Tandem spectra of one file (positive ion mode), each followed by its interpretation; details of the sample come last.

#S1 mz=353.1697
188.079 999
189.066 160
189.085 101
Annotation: Likely formula C8H11N3O ([2M+Na]+, ion C16H22N6NaO2+). This ion alone may not settle the call. (p = 0.80). RT 0.4 min.
Fragment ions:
  m/z 188.079 C8H11N3NaO+ (C8H11N3O lost)
  m/z 189.066 C10H9N2O2+ (C6H13N4Na lost)

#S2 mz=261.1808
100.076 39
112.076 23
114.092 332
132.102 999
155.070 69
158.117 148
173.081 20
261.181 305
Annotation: Ion formula probably C12H25N2O4+. (p = 0.85). RT 0.4 min.
Fragment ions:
  m/z 114.092 C6H12NO+ (C6H13NO3 lost)
  m/z 132.102 C6H14NO2+ (C6H11NO2 lost)
  m/z 158.117 C8H16NO2+ (C4H9NO2 lost)
  m/z 261.181 precursor

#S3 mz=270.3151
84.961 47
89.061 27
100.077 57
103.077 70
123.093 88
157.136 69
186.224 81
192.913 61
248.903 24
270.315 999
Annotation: Ion formula probably C18H40N+. RT 0.4 min.

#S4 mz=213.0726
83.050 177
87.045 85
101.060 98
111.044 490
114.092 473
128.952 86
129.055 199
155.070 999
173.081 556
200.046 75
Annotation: Ion formula probably C8H14NaO5+. (p = 0.66). RT 0.4 min.
Candidates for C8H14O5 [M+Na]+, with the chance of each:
  6-(2-hydroxyethoxy)-6-oxohexanoic acid, O=C(O)CCCCC(=O)OCCO (0.38)
  2-hydroxyethyl 3-(2-hydroxyethoxy)-2-methylprop-2-enoate, CC(=COCCO)C(=O)OCCO (0.04)
  something else (0.58)
Fragment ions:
  m/z 83.050 C5H7O+ (C3H7NaO4 lost)
  m/z 87.045 C4H7O2+ (C4H7NaO3 lost)
  m/z 101.060 C5H9O2+ (C3H5NaO3 lost)
  m/z 111.044 C6H7O2+ (C2H7NaO3 lost)
  m/z 129.055 C6H9O3+ (C2H5NaO2 lost)
  m/z 173.081 C8H13O4+ (HNaO lost)

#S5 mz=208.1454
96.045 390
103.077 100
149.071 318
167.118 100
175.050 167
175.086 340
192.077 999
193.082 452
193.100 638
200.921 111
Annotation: Precursor loses C3H9N to 149.071. RT 0.4 min.

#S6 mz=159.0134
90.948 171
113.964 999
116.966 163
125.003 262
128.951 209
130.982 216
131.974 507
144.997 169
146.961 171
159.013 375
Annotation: Reads as inorganic or metal-containing ion. (p = 0.80). RT 0.4 min.

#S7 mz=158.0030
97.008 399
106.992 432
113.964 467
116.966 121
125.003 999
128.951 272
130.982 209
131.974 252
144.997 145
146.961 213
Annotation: Reads as inorganic or metal-containing ion. (p = 0.80). RT 0.4 min.

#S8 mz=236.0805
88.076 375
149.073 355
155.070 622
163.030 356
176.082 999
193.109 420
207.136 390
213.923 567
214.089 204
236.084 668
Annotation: Fragments with one fitting formula: 88.076 C4H10NO+. RT 0.4 min.

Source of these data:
Organism or sample type: Homo sapiens
MS platform: Q Exactive
Study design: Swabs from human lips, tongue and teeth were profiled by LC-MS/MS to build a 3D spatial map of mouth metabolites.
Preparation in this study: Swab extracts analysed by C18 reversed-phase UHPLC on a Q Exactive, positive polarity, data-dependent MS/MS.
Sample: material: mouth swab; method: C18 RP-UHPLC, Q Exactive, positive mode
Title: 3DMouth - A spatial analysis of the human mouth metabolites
